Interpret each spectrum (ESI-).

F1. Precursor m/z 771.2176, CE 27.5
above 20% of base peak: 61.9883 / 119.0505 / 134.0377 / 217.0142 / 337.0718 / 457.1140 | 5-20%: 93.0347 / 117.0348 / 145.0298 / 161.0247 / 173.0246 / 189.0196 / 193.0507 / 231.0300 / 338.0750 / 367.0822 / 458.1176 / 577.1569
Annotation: By mass alone: 93.0347 C6H5O-.

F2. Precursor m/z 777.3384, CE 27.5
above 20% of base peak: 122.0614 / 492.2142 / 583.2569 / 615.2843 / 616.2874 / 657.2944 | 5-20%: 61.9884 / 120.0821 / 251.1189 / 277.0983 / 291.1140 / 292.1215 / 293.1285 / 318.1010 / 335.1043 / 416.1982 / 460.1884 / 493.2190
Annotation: By mass alone: 122.0614 C7H8NO-, 120.0821 C8H10N-.

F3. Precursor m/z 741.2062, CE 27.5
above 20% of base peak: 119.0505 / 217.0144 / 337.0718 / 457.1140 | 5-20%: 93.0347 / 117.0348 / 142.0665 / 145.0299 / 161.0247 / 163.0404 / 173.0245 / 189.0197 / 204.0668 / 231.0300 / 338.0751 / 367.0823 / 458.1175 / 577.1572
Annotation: By mass alone: 142.0665 C10H8N-, 93.0347 C6H5O-. Often a marker: 93.0347 (phenolate); isomers are possible.

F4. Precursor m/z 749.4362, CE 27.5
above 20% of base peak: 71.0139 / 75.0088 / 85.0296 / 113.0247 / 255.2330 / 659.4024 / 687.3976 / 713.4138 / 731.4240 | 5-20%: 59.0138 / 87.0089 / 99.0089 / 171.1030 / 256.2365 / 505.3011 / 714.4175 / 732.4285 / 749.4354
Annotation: By mass alone: 171.1030 C9H15O3-, 113.0247 C5H5O3-, 99.0089 C4H3O3-, 87.0089 C3H3O3-, 85.0296 C4H5O2-, 75.0088 C2H3O3-, 71.0139 C3H3O2-, 59.0138 C2H3O2-. Often a marker: 113.0247 (hexuronic acid or hexose fragment); isomers are possible.

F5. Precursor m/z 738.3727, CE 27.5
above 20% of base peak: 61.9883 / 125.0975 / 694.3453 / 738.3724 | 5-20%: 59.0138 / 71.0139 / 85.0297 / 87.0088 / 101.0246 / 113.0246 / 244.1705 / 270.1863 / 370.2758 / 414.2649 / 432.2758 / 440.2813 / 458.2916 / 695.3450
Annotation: By mass alone: 125.0975 C8H13O-, 113.0246 C5H5O3-, 101.0246 C4H5O3-, 87.0088 C3H3O3-, 85.0297 C4H5O2-, 71.0139 C3H3O2-, 59.0138 C2H3O2-.

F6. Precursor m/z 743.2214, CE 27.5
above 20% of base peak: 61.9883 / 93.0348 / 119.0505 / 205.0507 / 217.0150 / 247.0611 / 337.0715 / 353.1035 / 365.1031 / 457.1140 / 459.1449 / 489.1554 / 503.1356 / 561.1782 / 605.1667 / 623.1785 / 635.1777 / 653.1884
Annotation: By mass alone: 93.0348 C6H5O-. Often a marker: 93.0348 (phenolate); isomers are possible.

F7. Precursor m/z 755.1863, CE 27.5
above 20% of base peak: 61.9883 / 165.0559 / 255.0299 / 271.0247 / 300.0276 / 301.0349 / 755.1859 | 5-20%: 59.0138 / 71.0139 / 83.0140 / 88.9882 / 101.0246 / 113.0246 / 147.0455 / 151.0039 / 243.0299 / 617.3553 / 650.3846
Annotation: By mass alone: 113.0246 C5H5O3-, 101.0246 C4H5O3-, 83.0140 C4H3O2-, 71.0139 C3H3O2-, 59.0138 C2H3O2-.

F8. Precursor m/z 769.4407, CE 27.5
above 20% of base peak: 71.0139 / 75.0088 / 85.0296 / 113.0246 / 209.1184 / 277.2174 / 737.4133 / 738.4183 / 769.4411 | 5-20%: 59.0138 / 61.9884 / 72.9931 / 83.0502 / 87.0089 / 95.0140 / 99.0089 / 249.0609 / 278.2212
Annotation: Tentative composition C40H65O14-. Confidence 0.78.
Peak assignments: m/z 769.4411 C40H65O14- precursor; m/z 737.4133 C39H61O13- (loss of CH4O); m/z 277.2174 C18H29O2-; m/z 209.1184 C12H17O3-; m/z 113.0246 C5H5O3-; m/z 99.0089 C4H3O3-; m/z 95.0140 C5H3O2-; m/z 87.0089 C3H3O3-; m/z 85.0296 C4H5O2-; m/z 83.0502 C5H7O-; m/z 75.0088 C2H3O3-; m/z 72.9931 C2HO3-; m/z 71.0139 C3H3O2-; m/z 59.0138 C2H3O2-

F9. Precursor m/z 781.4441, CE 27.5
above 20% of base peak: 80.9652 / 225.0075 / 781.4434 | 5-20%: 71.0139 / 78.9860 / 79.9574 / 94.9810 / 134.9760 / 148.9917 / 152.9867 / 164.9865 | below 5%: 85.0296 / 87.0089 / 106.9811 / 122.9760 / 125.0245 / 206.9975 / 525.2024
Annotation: A weak lead: SQDG 29:1;O2, C38H70O14S, [M-H]-. Confidence 0.51.
Peak assignments: m/z 781.4434 C38H69O14S- precursor; m/z 225.0075 C6H9O7S-; m/z 206.9975 C6H7O6S-; m/z 164.9865 C4H5O5S-; m/z 152.9867 C3H5O5S-; m/z 148.9917 C4H5O4S-; m/z 134.9760 C3H3O4S-; m/z 122.9760 C2H3O4S-; m/z 106.9811 C2H3O3S-; m/z 94.9810 CH3O3S-; m/z 85.0296 C4H5O2-; m/z 80.9652 HO3S-; m/z 78.9860 CH3O2S-; m/z 71.0139 C3H3O2-

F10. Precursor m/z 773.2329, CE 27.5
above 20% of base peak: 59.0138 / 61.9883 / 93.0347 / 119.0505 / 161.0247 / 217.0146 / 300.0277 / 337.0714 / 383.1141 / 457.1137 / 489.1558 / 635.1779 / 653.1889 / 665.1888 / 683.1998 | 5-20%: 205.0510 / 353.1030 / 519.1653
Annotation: By mass alone: 93.0347 C6H5O-, 59.0138 C2H3O2-. Often a marker: 93.0347 (phenolate); isomers are possible.

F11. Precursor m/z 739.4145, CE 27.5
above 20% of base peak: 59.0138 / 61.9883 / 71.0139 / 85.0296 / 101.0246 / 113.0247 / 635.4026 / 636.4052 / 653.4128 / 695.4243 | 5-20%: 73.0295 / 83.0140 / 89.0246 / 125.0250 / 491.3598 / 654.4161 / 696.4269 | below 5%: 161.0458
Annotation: Tentative composition C35H63O16-. Confidence 0.89.
Peak assignments: m/z 695.4243 C34H63O14- (loss of CO2); m/z 653.4128 C32H61O13- (loss of C3H2O3); m/z 635.4026 C32H59O12-; m/z 491.3598 C26H51O8-; m/z 161.0458 C6H9O5-; m/z 125.0250 C6H5O3-; m/z 113.0247 C5H5O3-; m/z 101.0246 C4H5O3-; m/z 89.0246 C3H5O3-; m/z 85.0296 C4H5O2-; m/z 83.0140 C4H3O2-; m/z 73.0295 C3H5O2-; m/z 71.0139 C3H3O2-; m/z 59.0138 C2H3O2-

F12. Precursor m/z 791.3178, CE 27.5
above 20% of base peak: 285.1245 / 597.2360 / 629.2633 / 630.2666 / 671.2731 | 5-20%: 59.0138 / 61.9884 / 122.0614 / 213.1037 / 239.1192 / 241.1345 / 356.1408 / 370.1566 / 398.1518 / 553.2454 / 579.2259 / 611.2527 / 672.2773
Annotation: By mass alone: 122.0614 C7H8NO-, 59.0138 C2H3O2-.

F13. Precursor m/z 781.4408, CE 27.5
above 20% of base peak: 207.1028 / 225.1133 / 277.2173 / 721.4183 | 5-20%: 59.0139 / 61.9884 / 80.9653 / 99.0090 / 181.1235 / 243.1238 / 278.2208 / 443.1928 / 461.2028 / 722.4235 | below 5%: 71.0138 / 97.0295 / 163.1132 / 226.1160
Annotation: Tentative composition C41H65O14-. Confidence 0.58.
Peak assignments: m/z 721.4183 C39H61O12- (loss of C2H4O2); m/z 461.2028 C21H33O11-; m/z 443.1928 C21H31O10-; m/z 277.2173 C18H29O2-; m/z 243.1238 C12H19O5-; m/z 225.1133 C12H17O4-; m/z 207.1028 C12H15O3-; m/z 181.1235 C11H17O2-; m/z 163.1132 C11H15O-; m/z 99.0090 C4H3O3-; m/z 97.0295 C5H5O2-; m/z 71.0138 C3H3O2-; m/z 59.0139 C2H3O2-

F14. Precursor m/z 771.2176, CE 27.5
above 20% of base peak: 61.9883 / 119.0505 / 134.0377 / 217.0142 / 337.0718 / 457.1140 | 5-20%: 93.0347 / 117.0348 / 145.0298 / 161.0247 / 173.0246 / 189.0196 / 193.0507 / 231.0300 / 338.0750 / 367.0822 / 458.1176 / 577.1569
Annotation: By mass alone: 93.0347 C6H5O-.

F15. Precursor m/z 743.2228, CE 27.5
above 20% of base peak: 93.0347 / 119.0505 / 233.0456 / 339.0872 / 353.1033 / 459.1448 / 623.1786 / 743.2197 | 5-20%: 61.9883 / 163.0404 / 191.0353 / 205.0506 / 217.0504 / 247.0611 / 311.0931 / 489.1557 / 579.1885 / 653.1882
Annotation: By mass alone: 93.0347 C6H5O-. Often a marker: 93.0347 (phenolate); isomers are possible.

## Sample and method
Study organism: Ziziphus jujuba
MS platform: Q Exactive
Dataset: Reference metabolome of Ziziphus jujuba, several tissues, redundant spectra removed
